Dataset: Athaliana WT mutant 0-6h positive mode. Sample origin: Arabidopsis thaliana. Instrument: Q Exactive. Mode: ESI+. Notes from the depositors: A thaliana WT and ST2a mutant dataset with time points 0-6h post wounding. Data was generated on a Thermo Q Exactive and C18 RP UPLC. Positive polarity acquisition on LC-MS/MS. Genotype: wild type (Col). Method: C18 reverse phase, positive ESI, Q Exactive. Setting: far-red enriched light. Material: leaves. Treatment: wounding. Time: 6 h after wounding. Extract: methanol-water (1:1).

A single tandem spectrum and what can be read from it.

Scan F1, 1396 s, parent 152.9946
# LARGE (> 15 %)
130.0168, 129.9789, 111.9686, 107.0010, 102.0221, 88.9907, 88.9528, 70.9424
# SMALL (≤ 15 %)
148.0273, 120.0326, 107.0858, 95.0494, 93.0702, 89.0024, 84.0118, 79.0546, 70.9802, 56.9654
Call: Reads as inorganic or metal-containing ion. This scan alone may not settle the call.
